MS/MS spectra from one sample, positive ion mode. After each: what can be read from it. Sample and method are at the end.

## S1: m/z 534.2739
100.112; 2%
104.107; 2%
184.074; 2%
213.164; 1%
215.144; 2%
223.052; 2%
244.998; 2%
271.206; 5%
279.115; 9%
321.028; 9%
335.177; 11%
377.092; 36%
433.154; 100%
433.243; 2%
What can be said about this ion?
Tentative formulas, best first: C25H44NO9S+ 0.10. RT = 1151 s

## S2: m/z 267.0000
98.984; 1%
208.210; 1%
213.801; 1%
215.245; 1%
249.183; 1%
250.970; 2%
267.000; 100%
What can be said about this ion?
Likely inorganic or metal-containing ion. (p = 0.80). RT = 1163 s

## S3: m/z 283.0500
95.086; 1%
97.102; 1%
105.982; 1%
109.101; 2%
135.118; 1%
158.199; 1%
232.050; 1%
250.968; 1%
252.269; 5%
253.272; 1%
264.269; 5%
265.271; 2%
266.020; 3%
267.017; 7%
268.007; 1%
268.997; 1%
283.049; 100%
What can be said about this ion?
Small ions: 97.102 C7H13+, 95.086 C7H11+. RT = 1167 s

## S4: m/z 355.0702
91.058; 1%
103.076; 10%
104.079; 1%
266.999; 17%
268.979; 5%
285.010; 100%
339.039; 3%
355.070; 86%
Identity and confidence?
Likely siloxane background ion. (p = 0.95). RT = 1170 s

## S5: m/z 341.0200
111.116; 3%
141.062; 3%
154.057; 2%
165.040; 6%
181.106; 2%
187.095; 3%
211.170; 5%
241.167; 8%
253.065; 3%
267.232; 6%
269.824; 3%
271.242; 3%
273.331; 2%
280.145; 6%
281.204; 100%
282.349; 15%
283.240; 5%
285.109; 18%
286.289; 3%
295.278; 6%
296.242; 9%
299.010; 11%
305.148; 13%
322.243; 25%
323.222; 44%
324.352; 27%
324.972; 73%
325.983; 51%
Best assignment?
Likely inorganic or metal-containing ion. This scan alone may not settle the call. (p = 0.78). RT = 1198 s

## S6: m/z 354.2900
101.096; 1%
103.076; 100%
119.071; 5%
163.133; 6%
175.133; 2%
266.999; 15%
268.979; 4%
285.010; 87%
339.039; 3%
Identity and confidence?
Likely siloxane background ion. (p = 0.95). RT = 1201 s

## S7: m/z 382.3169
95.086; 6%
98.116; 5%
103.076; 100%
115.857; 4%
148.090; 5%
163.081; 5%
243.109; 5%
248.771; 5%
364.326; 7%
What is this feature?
Small ions: 103.076 C5H11O2+, 95.086 C7H11+. RT = 1203 s

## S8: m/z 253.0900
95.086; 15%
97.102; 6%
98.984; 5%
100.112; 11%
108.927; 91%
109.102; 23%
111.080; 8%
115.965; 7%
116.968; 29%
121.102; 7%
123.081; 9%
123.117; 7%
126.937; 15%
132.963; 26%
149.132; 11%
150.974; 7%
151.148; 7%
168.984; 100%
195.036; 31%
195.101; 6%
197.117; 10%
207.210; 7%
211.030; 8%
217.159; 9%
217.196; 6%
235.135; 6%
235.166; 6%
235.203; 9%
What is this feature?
Small ions: 149.132 C11H17+, 123.117 C9H15+, 123.081 C8H11O+, 121.102 C9H13+, 109.102 C8H13+, 97.102 C7H13+, 95.086 C7H11+. RT = 1205 s

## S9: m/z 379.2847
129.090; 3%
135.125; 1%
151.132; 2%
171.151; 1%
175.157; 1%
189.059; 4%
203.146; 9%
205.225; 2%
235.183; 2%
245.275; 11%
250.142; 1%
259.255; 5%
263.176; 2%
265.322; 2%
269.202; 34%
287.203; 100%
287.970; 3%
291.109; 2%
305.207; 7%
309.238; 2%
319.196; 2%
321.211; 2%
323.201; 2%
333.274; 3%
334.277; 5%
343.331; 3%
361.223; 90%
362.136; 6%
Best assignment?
The ion is C23H39O4+. This scan alone may not settle the call. Some main peaks are unassigned, so the spectrum may be mixed. RT = 1213 s

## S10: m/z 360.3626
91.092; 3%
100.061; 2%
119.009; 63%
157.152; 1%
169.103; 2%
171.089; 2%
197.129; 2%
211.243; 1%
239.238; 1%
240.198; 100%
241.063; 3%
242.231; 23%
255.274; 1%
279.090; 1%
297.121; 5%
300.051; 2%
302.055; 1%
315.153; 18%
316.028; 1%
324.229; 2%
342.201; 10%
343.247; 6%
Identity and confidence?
The ion is C25H46N+. This scan alone may not settle the call. Some main peaks are unassigned, so the spectrum may be mixed. RT = 1242 s

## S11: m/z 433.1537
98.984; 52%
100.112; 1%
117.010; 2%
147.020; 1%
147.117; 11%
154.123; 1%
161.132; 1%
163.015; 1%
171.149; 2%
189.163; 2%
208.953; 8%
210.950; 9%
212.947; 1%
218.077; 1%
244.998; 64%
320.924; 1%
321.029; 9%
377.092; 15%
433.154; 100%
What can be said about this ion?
Neutral losses: C4H8 to 377.092. Small ions: 147.117 C11H15+. RT = 1248 s

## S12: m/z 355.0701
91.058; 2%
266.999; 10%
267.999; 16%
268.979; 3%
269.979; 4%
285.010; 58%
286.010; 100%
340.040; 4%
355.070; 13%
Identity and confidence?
Likely siloxane background ion. This scan alone may not settle the call. (p = 0.93). RT = 1252 s

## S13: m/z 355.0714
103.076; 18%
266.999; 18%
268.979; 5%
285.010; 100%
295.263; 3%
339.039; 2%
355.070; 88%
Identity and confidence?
Likely siloxane background ion. (p = 0.95). RT = 1265 s

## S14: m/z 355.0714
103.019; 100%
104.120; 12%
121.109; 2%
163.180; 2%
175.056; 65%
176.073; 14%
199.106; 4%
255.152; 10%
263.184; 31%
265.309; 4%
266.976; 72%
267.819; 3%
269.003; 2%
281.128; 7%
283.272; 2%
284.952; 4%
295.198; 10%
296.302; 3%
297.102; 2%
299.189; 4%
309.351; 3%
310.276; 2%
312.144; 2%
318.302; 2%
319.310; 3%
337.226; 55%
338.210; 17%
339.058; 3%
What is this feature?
Likely siloxane background ion. This scan alone may not settle the call. (p = 0.93). RT = 1267 s

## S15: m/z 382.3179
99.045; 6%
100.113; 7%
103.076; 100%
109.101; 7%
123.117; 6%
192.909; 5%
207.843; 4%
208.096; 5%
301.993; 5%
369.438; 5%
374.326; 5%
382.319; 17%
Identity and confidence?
Small ions: 123.117 C9H15+, 109.101 C8H13+, 103.076 C5H11O2+, 100.113 C6H14N+, 99.045 C5H7O2+. RT = 1270 s

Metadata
Organism or sample type: Mus musculus
MS platform: LTQ Orbitrap Velos
Run details: method: lipidomics LC-MS/MS positive mode, LTQ Orbitrap Velos; time: 7 days; material: lung
Project: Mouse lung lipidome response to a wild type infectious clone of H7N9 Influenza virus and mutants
